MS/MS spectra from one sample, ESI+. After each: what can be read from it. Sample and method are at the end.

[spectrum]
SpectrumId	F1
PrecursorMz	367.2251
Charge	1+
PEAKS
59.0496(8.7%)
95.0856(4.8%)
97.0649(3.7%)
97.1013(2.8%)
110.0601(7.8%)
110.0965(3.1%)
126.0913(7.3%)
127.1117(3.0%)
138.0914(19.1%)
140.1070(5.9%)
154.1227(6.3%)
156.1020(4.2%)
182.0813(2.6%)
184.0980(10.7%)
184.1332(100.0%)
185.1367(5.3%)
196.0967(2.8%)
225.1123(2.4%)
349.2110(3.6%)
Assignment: By mass alone: 154.1227 C9H16NO+, 140.1070 C8H14NO+, 138.0914 C8H12NO+, 126.0913 C7H12NO+, 110.0601 C6H8NO+, 59.0496 C3H7O+. Eluted at 220 s.

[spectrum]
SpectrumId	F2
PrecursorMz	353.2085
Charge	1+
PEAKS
81.0701(3.0%)
83.0857(4.3%) = C6H11+
99.0442(2.7%)
125.0963(2.4%)
126.0915(4.7%) = C7H12NO+
136.0757(13.2%) = C8H10NO+
164.0707(100.0%) = C9H10NO2+ (C9H19NO3 lost)
165.0741(7.0%)
182.0813(62.0%) = C9H12NO3+ (C9H17NO2 lost)
183.0847(4.9%)
227.0574(3.9%)
228.0495(4.7%)
Assignment: Best ion formula, uncertain: C18H29N2O5+. Eluted at 220 s.

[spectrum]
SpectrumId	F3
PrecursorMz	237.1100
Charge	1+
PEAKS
67.0546(2.3%) = C5H7+ (C6H11NaO4 lost)
71.0493(2.1%) = C4H7O+ (C7H11NaO3 lost)
79.0544(2.4%) = C6H7+ (C5H11NaO4 lost)
81.0701(6.2%) = C6H9+ (C5H9NaO4 lost)
83.0491(2.3%) = C5H7O+ (C6H11NaO3 lost)
93.0699(5.4%) = C7H9+ (C4H9NaO4 lost)
95.0490(4.3%) = C6H7O+ (C5H11NaO3 lost)
95.0854(9.9%) = C7H11+ (C4H7NaO4 lost)
99.0440(2.3%) = C5H7O2+ (C6H11NaO2 lost)
99.0805(8.9%) = C6H11O+ (C5H7NaO3 lost)
105.0699(2.3%) = C8H9+ (C3H9NaO4 lost)
107.0857(9.0%) = C8H11+ (C3H7NaO4 lost)
109.0649(12.6%) = C7H9O+ (C4H9NaO3 lost)
109.1012(5.0%) = C8H13+ (C3H5NaO4 lost)
121.0647(1.9%) = C8H9O+ (C3H9NaO3 lost)
121.1010(4.3%) = C9H13+ (C2H5NaO4 lost)
123.0806(6.5%) = C8H11O+ (C3H7NaO3 lost)
131.0850(2.0%) = C10H11+ (CH7NaO4 lost)
133.1012(3.9%) = C10H13+ (CH5NaO4 lost)
135.0804(2.3%) = C9H11O+ (C2H7NaO3 lost)
137.0961(2.2%) = C9H13O+ (C2H5NaO3 lost)
139.0755(15.3%) = C8H11O2+ (C3H7NaO2 lost)
149.0964(5.5%) = C10H13O+ (CH5NaO3 lost)
150.0912(2.3%)
151.0753(9.2%) = C9H11O2+ (C2H7NaO2 lost)
159.1174(2.0%)
173.1326(5.3%)
177.0911(1.9%) = C11H13O2+ (H5NaO2 lost)
177.1275(2.0%)
191.1071(4.4%)
191.1431(4.5%)
192.1385(4.9%)
219.1015(5.0%)
219.1381(10.7%)
220.1339(4.7%)
237.1102(100.0%) = precursor
Assignment: C11H18NaO4+; most likely C11H18O4 as [M+Na]+. No structure assigned. A better scan would help confirm this. Eluted at 222 s.

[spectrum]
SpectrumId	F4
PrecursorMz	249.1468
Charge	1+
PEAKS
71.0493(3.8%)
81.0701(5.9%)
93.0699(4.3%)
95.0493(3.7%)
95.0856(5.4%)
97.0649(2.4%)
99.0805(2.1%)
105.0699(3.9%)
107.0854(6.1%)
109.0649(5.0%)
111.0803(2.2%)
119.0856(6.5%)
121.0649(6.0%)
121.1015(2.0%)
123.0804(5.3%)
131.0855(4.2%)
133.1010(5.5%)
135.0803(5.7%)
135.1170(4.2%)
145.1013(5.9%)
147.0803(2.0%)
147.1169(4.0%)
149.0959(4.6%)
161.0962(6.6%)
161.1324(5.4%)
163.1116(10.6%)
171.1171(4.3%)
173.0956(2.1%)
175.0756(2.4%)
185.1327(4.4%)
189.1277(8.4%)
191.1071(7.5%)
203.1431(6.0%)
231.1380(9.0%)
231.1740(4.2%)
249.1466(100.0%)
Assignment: By mass alone: 171.1171 C13H15+, 163.1116 C11H15O+, 161.1324 C12H17+, 149.0959 C10H13O+, 147.1169 C11H15+, 145.1013 C11H13+, 135.1170 C10H15+, 135.0803 C9H11O+, 133.1010 C10H13+, 131.0855 C10H11+, 123.0804 C8H11O+, 121.1015 C9H13+, 121.0649 C8H9O+, 119.0856 C9H11+, 111.0803 C7H11O+, 109.0649 C7H9O+, 107.0854 C8H11+, 105.0699 C8H9+, 99.0805 C6H11O+, 97.0649 C6H9O+, 95.0856 C7H11+, 95.0493 C6H7O+, 93.0699 C7H9+, 81.0701 C6H9+, 71.0493 C4H7O+. Eluted at 222 s.

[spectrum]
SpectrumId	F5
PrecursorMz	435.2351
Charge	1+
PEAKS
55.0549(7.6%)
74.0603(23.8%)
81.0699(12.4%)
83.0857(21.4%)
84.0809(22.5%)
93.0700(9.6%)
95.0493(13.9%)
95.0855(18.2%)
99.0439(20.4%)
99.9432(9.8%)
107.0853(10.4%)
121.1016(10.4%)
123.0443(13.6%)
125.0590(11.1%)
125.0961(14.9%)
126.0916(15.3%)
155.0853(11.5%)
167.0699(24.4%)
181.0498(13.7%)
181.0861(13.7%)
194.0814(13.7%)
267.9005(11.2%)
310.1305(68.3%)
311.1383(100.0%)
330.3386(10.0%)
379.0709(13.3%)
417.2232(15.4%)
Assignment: By mass alone: 155.0853 C12H11+, 126.0916 C7H12NO+, 125.0961 C8H13O+, 123.0443 C7H7O2+, 121.1016 C9H13+, 107.0853 C8H11+, 99.0439 C5H7O2+, 95.0855 C7H11+, 95.0493 C6H7O+, 93.0700 C7H9+, 84.0809 C5H10N+, 83.0857 C6H11+, 81.0699 C6H9+, 74.0603 C3H8NO+. Eluted at 222 s.

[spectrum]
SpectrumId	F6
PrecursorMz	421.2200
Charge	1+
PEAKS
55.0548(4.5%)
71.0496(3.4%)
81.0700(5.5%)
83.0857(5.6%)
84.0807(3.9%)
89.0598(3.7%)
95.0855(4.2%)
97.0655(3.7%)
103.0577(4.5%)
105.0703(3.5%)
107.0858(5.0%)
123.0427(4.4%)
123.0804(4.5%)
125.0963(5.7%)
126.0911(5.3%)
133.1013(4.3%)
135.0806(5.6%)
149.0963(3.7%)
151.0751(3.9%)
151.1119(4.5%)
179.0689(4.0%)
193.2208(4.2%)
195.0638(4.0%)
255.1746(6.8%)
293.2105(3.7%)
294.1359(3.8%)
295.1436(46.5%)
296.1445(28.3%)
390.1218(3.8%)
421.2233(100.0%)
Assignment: By mass alone: 151.1119 C10H15O+, 149.0963 C10H13O+, 135.0806 C9H11O+, 133.1013 C10H13+, 126.0911 C7H12NO+, 125.0963 C8H13O+, 123.0804 C8H11O+, 107.0858 C8H11+, 105.0703 C8H9+, 95.0855 C7H11+, 89.0598 C4H9O2+, 84.0807 C5H10N+, 83.0857 C6H11+, 81.0700 C6H9+, 71.0496 C4H7O+, 55.0548 C4H7+. Eluted at 223 s.

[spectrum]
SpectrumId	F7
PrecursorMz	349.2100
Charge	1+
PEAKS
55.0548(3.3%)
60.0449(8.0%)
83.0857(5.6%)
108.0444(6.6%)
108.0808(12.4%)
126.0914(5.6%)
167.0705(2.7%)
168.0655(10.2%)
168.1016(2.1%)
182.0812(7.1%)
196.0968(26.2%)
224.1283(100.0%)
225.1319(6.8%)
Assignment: By mass alone: 168.0655 C8H10NO3+, 126.0914 C7H12NO+, 108.0808 C7H10N+, 108.0444 C6H6NO+, 83.0857 C6H11+, 60.0449 C2H6NO+. Eluted at 223 s.

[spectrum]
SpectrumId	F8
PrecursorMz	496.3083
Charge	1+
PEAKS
86.0964(2.0%)
104.1069(4.8%) = C5H14NO+
184.0733(15.2%) = C9H12O4+•
398.3418(100.0%) = C27H44NO+ (H2O4S lost)
399.3451(14.5%)
Assignment: Best ion formula, uncertain: C27H46NO5S+. Likely class: Steroids and steroid derivatives. Eluted at 225 s.

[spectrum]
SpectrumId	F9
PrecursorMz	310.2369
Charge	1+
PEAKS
55.0547(2.0%)
67.0545(2.5%) = C5H7+
68.0498(3.4%) = C4H6N+
79.0544(1.9%)
81.0701(3.3%) = C6H9+
93.0700(3.4%) = C7H9+
95.0491(1.7%)
95.0855(4.1%) = C7H11+
99.0440(3.1%) = C5H7O2+
99.0804(2.2%)
107.0854(2.2%)
108.0445(8.0%) = C6H6NO+
109.1011(3.2%) = C8H13+
121.1010(2.4%)
123.0804(2.7%) = C8H11O+ (C10H21NO2 lost)
125.0959(3.5%) = C8H13O+ (C10H19NO2 lost)
127.1116(2.2%)
131.0854(1.9%)
137.0962(2.0%)
138.1277(12.0%) = C9H16N+ (C9H16O3 lost)
145.1013(1.9%)
147.1169(1.7%)
149.0961(1.7%)
150.1278(2.1%)
156.0113(14.3%)
156.0768(18.4%)
163.1115(1.9%)
179.1059(1.8%)
218.0229(2.7%)
245.1030(3.8%)
264.2314(2.0%)
291.1955(2.5%)
292.2006(2.2%)
292.2268(61.9%) = C18H30NO2+ (H2O lost)
293.2320(4.6%)
310.2372(100.0%) = precursor
Assignment: Best ion formula, uncertain: C18H32NO3+. A better scan would help confirm this. Eluted at 225 s.

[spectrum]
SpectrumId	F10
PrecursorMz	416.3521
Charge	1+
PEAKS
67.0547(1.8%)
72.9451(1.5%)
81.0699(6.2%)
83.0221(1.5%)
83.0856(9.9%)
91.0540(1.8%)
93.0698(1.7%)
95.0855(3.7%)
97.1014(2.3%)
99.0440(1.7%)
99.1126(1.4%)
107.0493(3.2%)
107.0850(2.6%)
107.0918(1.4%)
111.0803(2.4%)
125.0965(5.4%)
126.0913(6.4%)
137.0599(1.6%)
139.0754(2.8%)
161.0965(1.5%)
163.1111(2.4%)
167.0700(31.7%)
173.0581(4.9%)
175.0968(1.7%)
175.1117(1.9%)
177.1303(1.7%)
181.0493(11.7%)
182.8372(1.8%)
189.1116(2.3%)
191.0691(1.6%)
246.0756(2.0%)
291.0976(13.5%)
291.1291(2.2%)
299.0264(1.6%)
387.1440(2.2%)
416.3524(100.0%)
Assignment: By mass alone: 137.0599 C8H9O2+, 126.0913 C7H12NO+, 125.0965 C8H13O+, 111.0803 C7H11O+, 107.0850 C8H11+, 107.0493 C7H7O+, 99.0440 C5H7O2+, 97.1014 C7H13+, 95.0855 C7H11+, 93.0698 C7H9+, 91.0540 C7H7+, 83.0856 C6H11+, 81.0699 C6H9+, 67.0547 C5H7+. Eluted at 226 s.

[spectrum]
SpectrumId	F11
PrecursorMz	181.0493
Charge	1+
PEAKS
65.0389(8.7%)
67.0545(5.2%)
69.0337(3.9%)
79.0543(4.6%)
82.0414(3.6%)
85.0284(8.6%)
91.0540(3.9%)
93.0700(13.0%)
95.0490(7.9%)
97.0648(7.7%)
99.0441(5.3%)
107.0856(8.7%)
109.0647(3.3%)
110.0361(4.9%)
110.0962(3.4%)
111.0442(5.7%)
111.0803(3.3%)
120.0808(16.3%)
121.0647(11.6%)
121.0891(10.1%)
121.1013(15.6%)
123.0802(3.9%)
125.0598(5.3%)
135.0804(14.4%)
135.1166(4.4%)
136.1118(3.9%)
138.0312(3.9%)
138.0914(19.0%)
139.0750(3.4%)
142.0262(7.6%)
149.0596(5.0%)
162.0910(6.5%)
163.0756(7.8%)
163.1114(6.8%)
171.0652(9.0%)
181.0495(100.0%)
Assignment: Neutral losses: C3H2O3 to 95.0490. By mass alone: 125.0598 C7H9O2+, 121.0647 C8H9O+, 111.0442 C6H7O2+, 109.0647 C7H9O+, 99.0441 C5H7O2+, 95.0490 C6H7O+, 93.0700 C7H9+, 91.0540 C7H7+, 85.0284 C4H5O2+, 79.0543 C6H7+, 69.0337 C4H5O+, 67.0545 C5H7+, 65.0389 C5H5+. Eluted at 226 s.

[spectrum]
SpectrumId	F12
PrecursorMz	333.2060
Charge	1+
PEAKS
55.0547(14.2%) = C4H7+
81.0699(38.0%) = C6H9+
83.0492(18.0%) = C5H7O+
93.0699(32.3%) = C7H9+
95.0855(33.0%) = C7H11+
99.0441(43.3%) = C5H7O2+
101.0597(13.7%) = C5H9O2+
105.0700(16.9%) = C8H9+
107.0856(34.9%) = C8H11+
109.0648(54.9%) = C7H9O+
119.0859(14.1%) = C9H11+
121.0648(32.7%) = C8H9O+
123.0805(19.0%) = C8H11O+
133.1012(12.1%) = C10H13+
135.0805(44.0%) = C9H11O+ (C11H18O3 lost)
137.0596(18.5%) = C8H9O2+ (C12H20O2 lost)
143.0857(12.3%) = C11H11+ (C9H18O4 lost)
145.1010(39.0%) = C11H13+ (C9H16O4 lost)
147.1170(31.3%) = C11H15+ (C9H14O4 lost)
148.0761(16.5%)
149.0965(31.6%) = C10H13O+ (C10H16O3 lost)
157.1019(14.5%) = C12H13+ (C8H16O4 lost)
159.1166(11.9%) = C12H15+ (C8H14O4 lost)
163.1119(47.7%) = C11H15O+ (C9H14O3 lost)
165.0909(13.2%) = C10H13O2+ (C10H16O2 lost)
171.1171(15.1%) = C13H15+ (C7H14O4 lost)
173.1325(30.4%) = C13H17+ (C7H12O4 lost)
189.1272(44.2%) = C13H17O+ (C7H12O3 lost)
194.0812(46.9%)
201.1278(12.0%) = C14H17O+ (C6H12O3 lost)
209.1048(100.0%)
210.1121(35.6%)
219.1379(16.1%) = C14H19O2+ (C6H10O2 lost)
315.1610(15.6%)
315.1956(27.8%) = C20H27O3+ (H2O lost)
333.2073(47.3%) = precursor
Assignment: The ion is C20H29O4+. Eluted at 227 s.

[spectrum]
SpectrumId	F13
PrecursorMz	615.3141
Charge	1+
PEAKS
134.0964(3.4%)
146.0577(15.2%) = C7H9NNaO+
148.0733(33.9%) = C7H11NNaO+
156.0788(5.5%) = C9H11NNa+
158.0942(4.3%) = C9H13NNa+
188.0686(8.0%) = C9H11NNaO2+
189.0759(8.3%) = C8H13O5+
190.0837(36.6%) = C9H13NNaO2+
202.0838(100.0%) = C10H13NNaO2+
203.0869(4.9%)
214.0836(4.4%) = C11H13NNaO2+
221.0658(4.2%)
227.1540(6.5%) = C15H19N2+
249.1369(2.9%)
255.1854(7.1%) = C17H23N2+
278.1746(3.7%)
279.1461(6.2%)
281.1616(9.0%)
307.1406(9.1%)
313.1519(26.0%) = C16H22N2NaO3+
315.1670(16.7%)
321.1574(8.9%) = C18H22N2NaO2+
322.1653(5.9%) = C17H24NO5+
325.1523(23.4%) = C17H22N2NaO3+
327.1668(9.9%)
365.1472(14.8%) = C19H22N2NaO4+
366.1544(28.9%)
367.1602(6.0%)
374.2200(3.9%)
446.2409(4.5%) = C25H33N3NaO3+ (C8H11NO3 lost)
490.2313(23.3%) = C26H33N3NaO5+ (C7H11NO lost)
491.2373(13.6%) = C26H34N3NaO5+•
492.2456(10.2%) = C26H35N3NaO5+ (C7H9NO lost)
615.3151(44.4%) = precursor
Assignment: [M+Na]+ of C33H44N4O6; best candidate, uncertain: Urobilinogen, CCC1=C(C)C(Cc2[nH]c(Cc3[nH]c(CC4NC(=O)C(C)=C4CC)c(C)c3CCC(=O)O)c(CCC(=O)O)c2C)NC1=O. Likely class: Tetrapyrroles and derivatives. Eluted at 227 s.
Chance of each structure for C33H44N4O6 [M+Na]+: Urobilinogen, CCC1=C(C)C(Cc2[nH]c(Cc3[nH]c(CC4NC(=O)C(C)=C4CC)c(C)c3CCC(=O)O)c(CCC(=O)O)c2C)NC1=O, p=0.64; CCC1=C(C)C(Cc2[nH]c(Cc3[nH]c(CC4NC(=O)C(CC)=C4C)c(C)c3CCC(=O)O)c(CCC(=O)O)c2C)NC1=O, p=0.04; other, p=0.32

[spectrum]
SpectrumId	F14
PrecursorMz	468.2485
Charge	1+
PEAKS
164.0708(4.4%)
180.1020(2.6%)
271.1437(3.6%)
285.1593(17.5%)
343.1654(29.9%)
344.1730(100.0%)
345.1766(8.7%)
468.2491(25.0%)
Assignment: Candidate ion formulas, none certain: C26H34N3O5+ (score 0.84, explains 90%). If right, neutral C26H33N3O5, [M+H]+. Assuming C26H34N3O5+: fragments: 343.1654 C19H23N2O4+, 285.1593 C17H21N2O2+, 164.0708 C9H10NO2+. Eluted at 228 s.

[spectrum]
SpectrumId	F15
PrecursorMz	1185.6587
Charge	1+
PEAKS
343.1652(42.6%) = C19H23N2O4+
344.1731(100.0%)
345.1750(5.1%)
468.2498(12.5%)
469.2579(6.4%) = C28H37O6+
593.3334(24.9%)
Assignment: [2M+H]+ of C33H44N4O6; best candidate, uncertain: Urobilinogen, CCC1=C(C)C(Cc2[nH]c(Cc3[nH]c(CC4NC(=O)C(C)=C4CC)c(C)c3CCC(=O)O)c(CCC(=O)O)c2C)NC1=O. Likely class: Tetrapyrroles and derivatives. Another ion of the same compound would help confirm this. Eluted at 228 s.

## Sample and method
Organism: Homo sapiens
Acquired on: Q Exactive
Treatment: sleep restriction/sleep loss
Method: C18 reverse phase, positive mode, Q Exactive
Time: visit 1
Extract: ethanol-water (9:1)
Material: stool
Study: ONR Primary - Stool
Accession: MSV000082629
